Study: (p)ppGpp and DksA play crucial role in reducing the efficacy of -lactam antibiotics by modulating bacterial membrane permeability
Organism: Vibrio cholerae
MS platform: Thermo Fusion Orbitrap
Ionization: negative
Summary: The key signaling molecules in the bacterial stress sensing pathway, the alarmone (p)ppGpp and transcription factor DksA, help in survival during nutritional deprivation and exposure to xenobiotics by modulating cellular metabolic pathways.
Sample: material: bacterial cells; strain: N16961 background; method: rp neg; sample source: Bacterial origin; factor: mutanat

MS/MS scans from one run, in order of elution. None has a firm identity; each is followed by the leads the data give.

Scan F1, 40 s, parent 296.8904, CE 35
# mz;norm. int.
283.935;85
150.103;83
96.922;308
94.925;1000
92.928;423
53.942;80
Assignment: Likely inorganic or metal-containing ion. The spectrum may be mixed.

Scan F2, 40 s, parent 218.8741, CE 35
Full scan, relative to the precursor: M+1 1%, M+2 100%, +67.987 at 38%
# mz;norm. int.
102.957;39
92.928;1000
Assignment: Likely inorganic or metal-containing ion.

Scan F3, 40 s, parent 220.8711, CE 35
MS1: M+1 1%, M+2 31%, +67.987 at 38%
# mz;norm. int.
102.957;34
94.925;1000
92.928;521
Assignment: Likely inorganic or metal-containing ion.

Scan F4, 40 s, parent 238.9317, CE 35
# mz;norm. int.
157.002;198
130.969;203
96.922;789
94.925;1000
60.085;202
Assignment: Likely inorganic or metal-containing ion.

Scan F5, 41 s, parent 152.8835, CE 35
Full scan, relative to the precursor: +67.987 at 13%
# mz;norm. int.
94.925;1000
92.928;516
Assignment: Likely inorganic or metal-containing ion.

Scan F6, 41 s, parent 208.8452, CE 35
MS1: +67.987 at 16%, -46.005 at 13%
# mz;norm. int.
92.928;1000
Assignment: Likely inorganic or metal-containing ion. A better scan would help confirm this.

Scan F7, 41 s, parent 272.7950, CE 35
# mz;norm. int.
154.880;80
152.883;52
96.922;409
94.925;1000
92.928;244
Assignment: Likely inorganic or metal-containing ion.

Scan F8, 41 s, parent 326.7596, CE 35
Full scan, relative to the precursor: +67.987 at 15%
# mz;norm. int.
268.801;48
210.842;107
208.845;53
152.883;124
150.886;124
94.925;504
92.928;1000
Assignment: Likely inorganic or metal-containing ion.

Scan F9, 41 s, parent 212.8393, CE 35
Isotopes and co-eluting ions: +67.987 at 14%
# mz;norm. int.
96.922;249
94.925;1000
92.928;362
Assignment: Likely inorganic or metal-containing ion.

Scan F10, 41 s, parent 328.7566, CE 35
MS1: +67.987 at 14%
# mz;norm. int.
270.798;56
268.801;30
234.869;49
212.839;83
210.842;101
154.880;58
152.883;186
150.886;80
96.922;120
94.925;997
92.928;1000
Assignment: Likely inorganic or metal-containing ion.

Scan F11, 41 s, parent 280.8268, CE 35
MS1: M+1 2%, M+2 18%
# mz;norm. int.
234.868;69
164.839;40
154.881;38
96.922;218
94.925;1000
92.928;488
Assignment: Likely inorganic or metal-containing ion.

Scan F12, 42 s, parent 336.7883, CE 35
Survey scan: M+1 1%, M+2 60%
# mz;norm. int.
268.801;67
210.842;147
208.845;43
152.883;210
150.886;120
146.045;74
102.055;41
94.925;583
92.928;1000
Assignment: Likely inorganic or metal-containing ion.

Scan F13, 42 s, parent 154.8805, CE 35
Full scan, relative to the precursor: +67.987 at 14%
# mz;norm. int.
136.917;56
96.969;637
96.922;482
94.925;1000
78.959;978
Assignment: Likely inorganic or metal-containing ion.

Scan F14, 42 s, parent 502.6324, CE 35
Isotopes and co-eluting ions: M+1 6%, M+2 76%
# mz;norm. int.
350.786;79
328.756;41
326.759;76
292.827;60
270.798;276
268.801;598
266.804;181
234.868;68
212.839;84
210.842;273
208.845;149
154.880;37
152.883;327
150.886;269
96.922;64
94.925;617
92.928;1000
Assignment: Likely inorganic or metal-containing ion.

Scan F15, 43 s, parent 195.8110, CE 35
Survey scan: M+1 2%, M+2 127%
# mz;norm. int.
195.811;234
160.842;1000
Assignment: Likely inorganic or metal-containing ion.

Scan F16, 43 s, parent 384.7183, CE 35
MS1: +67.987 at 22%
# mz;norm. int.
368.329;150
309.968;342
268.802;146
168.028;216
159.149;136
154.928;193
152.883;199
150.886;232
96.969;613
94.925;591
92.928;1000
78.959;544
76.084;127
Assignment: Likely inorganic or metal-containing ion.

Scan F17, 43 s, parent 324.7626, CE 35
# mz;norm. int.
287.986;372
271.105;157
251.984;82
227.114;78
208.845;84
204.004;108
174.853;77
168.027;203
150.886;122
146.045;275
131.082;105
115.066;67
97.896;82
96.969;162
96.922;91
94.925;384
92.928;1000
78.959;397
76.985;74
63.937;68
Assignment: Likely inorganic or metal-containing ion.

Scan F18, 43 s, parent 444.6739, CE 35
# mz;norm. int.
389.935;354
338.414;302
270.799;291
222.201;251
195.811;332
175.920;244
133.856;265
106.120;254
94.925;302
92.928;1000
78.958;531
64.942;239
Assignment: Likely inorganic or metal-containing ion.

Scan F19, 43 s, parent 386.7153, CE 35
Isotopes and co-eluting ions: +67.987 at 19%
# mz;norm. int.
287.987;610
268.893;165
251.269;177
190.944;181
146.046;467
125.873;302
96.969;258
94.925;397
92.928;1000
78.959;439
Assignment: Likely inorganic or metal-containing ion.
